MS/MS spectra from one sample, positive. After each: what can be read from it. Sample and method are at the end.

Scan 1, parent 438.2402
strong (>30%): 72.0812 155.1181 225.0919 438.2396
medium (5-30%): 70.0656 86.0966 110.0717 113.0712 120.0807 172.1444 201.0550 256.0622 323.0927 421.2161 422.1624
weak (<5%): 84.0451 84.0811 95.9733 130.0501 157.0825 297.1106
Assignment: Fragments: 225.0919 C15H13O2+, 172.1444 C8H18N3O+, 155.1181 C8H15N2O+, 72.0812 C4H10N+. Likely Lunarine, O=C1CCC23C=CC(=O)NCCCCNCCCNC(=O)C=Cc4ccc(c2c4)OC3C1 (C25H31N3O4, [M+H]+). (p = 0.71). Retention time: 145 s.
Candidates for C25H31N3O4 [M+H]+, with the chance of each: Lunarine, O=C1CCC23C=CC(=O)NCCCCNCCCNC(=O)C=Cc4ccc(c2c4)OC3C1: 71% | O=C1CCC23C=CC(=O)NCCCNCCCCNC(=O)C=Cc4ccc(c2c4)OC3C1: 4% | not listed: 25%

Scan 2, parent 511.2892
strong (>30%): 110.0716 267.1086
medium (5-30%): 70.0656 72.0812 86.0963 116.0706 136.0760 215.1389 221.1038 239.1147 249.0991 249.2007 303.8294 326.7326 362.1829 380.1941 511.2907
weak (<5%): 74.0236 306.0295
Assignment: Small ions: 136.0760 C8H10NO+, 110.0716 C5H8N3+, 86.0963 C5H12N+, 72.0812 C4H10N+, 70.0656 C4H8N+. No formula scored well. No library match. Retention time: 143 s.

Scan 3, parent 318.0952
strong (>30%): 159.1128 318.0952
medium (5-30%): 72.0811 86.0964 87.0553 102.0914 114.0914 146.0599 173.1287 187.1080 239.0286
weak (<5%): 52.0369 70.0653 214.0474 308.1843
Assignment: Small ions: 173.1287 C8H17N2O2+, 159.1128 C7H15N2O2+, 114.0914 C6H12NO+, 86.0964 C5H12N+, 72.0811 C4H10N+. No formula scored well. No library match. Retention time: 119 s.

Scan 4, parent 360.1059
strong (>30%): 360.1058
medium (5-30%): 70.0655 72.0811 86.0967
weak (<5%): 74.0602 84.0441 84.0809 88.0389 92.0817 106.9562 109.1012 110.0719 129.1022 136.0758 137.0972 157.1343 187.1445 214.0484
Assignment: Small ions: 129.1022 C6H13N2O+, 86.0967 C5H12N+, 84.0809 C5H10N+, 72.0811 C4H10N+, 70.0655 C4H8N+. No formula scored well. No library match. Retention time: 132 s.

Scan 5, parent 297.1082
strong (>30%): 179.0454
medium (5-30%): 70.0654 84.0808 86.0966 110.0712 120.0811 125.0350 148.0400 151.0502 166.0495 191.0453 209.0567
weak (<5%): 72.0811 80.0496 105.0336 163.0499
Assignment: Mass differences fit C6H10O4 to 151.0502. Peaks explained: 191.0453 C9H7N2O3+, 179.0454 C8H7N2O3+, 151.0502 C7H7N2O2+. Ion formula probably C13H17N2O6+. (p = 0.77). Retention time: 128 s.

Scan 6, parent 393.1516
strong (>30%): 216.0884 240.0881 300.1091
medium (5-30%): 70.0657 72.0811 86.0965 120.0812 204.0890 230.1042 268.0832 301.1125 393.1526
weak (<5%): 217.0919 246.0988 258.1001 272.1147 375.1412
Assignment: Peaks explained: 300.1091 C14H14N5O3+, 240.0881 C12H10N5O+, 230.1042 C11H12N5O+, 216.0884 C10H10N5O+, 86.0965 C5H12N+, 70.0657 C4H8N+. Tentatively COC(=O)NC(C(=O)OC)C(O)Cc1c(C)nc2n(C)c3nc[nH]c3c(=O)n12 (C16H20N6O6, [M+H]+). (p = 0.66). Retention time: 143 s.
Candidates for C16H20N6O6 [M+H]+, with the chance of each: COC(=O)NC(C(=O)OC)C(O)Cc1c(C)nc2n(C)c3nc[nH]c3c(=O)n12: 66% | COC(=O)NC(CC(O)c1c(C)nc2n(C)c3nc[nH]c3c(=O)n12)C(=O)OC (in silico): 3% | not listed: 31%

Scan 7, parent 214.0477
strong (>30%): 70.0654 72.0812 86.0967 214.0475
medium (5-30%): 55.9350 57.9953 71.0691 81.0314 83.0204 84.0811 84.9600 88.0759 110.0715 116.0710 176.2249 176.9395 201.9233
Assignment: Ion formula probably C10H9NNaO3+. The call may need more than this one scan. Retention time: 136 s.

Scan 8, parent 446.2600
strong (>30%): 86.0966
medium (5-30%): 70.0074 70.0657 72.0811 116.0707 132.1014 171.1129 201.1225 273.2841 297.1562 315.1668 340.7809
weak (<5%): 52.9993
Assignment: C19H36N5O7+; most likely C19H35N5O7 as [M+H]+. No structure assigned. This scan alone may not settle the call. (p = 0.90). Retention time: 132 s.

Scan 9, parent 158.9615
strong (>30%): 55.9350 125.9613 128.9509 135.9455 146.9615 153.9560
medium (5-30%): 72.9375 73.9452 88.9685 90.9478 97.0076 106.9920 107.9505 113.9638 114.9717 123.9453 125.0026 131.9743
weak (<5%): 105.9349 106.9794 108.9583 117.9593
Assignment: Reads as inorganic or metal-containing ion. (p = 0.80). Retention time: 138 s.

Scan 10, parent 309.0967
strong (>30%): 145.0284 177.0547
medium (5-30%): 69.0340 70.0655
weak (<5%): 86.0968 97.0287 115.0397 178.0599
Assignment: Mass differences fit C5H8O4 to 177.0547. Small ions: 70.0655 C4H8N+, 69.0340 C4H5O+. No formula scored well. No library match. Retention time: 121 s.

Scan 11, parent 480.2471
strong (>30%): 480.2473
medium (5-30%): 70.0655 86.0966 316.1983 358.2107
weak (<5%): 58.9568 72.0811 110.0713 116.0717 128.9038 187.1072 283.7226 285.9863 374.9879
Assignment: C25H35N3NaO5+; most likely C25H35N3O5 as [M+Na]+. No structure assigned. This ion alone may not settle the call. (p = 0.83). Retention time: 138 s.

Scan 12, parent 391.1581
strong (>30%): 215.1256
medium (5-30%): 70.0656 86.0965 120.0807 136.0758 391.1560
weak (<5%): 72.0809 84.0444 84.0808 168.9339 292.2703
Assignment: Mass differences fit C6H8O6 to 215.1256. Small ions: 136.0758 C8H10NO+, 120.0807 C8H10N+, 86.0965 C5H12N+, 70.0656 C4H8N+. No formula scored well. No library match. Retention time: 128 s.

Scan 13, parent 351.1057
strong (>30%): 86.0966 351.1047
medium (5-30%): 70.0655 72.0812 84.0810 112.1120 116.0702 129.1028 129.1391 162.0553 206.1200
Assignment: Small ions: 129.1391 C7H17N2+, 86.0966 C5H12N+, 84.0810 C5H10N+, 72.0812 C4H10N+, 70.0655 C4H8N+. No formula scored well. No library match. Retention time: 124 s.

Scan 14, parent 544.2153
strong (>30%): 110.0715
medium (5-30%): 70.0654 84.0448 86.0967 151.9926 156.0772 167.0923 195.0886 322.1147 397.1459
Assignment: Ion formula probably C22H36KN5NaO7+. This ion alone may not settle the call. (p = 0.55). Retention time: 127 s.

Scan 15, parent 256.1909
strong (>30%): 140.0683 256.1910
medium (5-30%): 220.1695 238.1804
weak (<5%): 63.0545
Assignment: Mass differences fit H2O to 238.1804, 2 H2O to 220.1695. Fragment formulas: 238.1804 C14H24NO2+, 220.1695 C14H22NO+. Ion formula probably C14H26NO3+. Retention time: 118 s.

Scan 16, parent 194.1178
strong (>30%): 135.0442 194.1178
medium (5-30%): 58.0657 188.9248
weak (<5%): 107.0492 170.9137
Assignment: Mass differences fit C3H9N to 135.0442. Tentatively (4-carboxyphenyl)methyl-trimethylazanium, C[N+](C)(C)Cc1ccc(C(=O)O)cc1 (C11H16NO2, [M]+). (p = 0.56). Retention time: 125 s.
Candidates for C11H16NO2 [M]+, with the chance of each: (4-carboxyphenyl)methyl-trimethylazanium, C[N+](C)(C)Cc1ccc(C(=O)O)cc1: 56% | (3-carboxyphenyl)methyl-trimethylazanium, C[N+](C)(C)Cc1cccc(C(=O)O)c1: 6% | not listed: 38%

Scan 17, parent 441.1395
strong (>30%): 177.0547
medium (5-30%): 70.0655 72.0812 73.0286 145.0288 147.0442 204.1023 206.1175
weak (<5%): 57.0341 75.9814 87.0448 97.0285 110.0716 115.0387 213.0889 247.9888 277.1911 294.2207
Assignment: Small ions: 73.0286 C3H5O2+, 72.0812 C4H10N+, 70.0655 C4H8N+. Ranked ion formulas (unconfirmed): C17H27N2NaO8P+ (84% of fragment height). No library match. Retention time: 127 s.

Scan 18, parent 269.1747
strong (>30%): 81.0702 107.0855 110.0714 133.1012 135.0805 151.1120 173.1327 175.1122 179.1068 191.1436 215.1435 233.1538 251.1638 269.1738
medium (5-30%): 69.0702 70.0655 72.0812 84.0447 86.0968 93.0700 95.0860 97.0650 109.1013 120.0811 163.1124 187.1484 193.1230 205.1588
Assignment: Mass differences fit H2O to 251.1638, 2 H2O to 233.1538, 3 H2O to 215.1435, CH2O2 + H2O to 205.1588. Small ions: 135.0805 C9H11O+, 133.1012 C10H13+, 110.0714 C5H8N3+, 107.0855 C8H11+, 81.0702 C6H9+. No formula scored well. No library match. Retention time: 137 s.

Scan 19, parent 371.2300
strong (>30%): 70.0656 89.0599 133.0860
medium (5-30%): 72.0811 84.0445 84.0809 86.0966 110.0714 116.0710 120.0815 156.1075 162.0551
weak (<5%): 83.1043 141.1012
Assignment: Ion formula probably C17H31N4O5+. May be an in-source fragment. (p = 0.72). Retention time: 147 s.

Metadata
Organism: Mus musculus
Acquired on: Q Exactive
Extract: methanol-water (1:1)
Method: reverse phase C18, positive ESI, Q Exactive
Study: ABX 3D Mouse Plates 1-16
Accession: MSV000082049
